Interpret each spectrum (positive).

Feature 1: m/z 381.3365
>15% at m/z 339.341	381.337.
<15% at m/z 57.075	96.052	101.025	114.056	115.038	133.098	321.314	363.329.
Best ion formula, uncertain: C24H45O3+. A better scan would help confirm this. Observed at 268 s.

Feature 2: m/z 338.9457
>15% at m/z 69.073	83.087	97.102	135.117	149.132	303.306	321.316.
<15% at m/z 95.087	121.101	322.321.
Fragments with one fitting formula: 135.117 C10H15+, 121.101 C9H13+, 97.102 C7H13+. Observed at 270 s.

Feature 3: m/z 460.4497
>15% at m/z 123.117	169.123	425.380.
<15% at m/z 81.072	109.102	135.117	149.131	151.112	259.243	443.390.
Fragments with one fitting formula: 135.117 C10H15+, 123.117 C9H15+. Observed at 293 s.

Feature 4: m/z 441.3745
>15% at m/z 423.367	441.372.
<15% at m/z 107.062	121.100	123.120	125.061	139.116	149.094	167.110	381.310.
Best ion formula, uncertain: C30H49O2+. Observed at 296 s.

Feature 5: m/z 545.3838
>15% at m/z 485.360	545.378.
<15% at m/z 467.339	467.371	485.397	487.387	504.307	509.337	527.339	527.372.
Tentative formulas, best first: C28H53N2O8+ 0.14. Observed at 297 s.

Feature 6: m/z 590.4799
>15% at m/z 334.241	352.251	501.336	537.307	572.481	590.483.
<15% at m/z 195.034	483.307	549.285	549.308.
Best ion formula, uncertain: C36H64NO5+. Observed at 299 s.

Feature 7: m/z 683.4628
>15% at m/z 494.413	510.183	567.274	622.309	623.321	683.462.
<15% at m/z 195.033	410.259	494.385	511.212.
Best ion formula, uncertain: C36H69NaO8P+. Another ion of the same compound would help confirm this. Observed at 300 s.

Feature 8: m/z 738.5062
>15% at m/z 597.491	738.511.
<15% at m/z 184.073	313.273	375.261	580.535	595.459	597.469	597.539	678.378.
Best ion formula, uncertain: C41H73NO8P+. Observed at 302 s.
Peaks:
738.511 C41H73NO8P+ (precursor)
597.491 C39H65O4+
184.073 C5H15NO4P+

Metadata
Source given for the study: Homo sapiens/Rattus norvegicus
Run details: method: QTOF positive mode
Study: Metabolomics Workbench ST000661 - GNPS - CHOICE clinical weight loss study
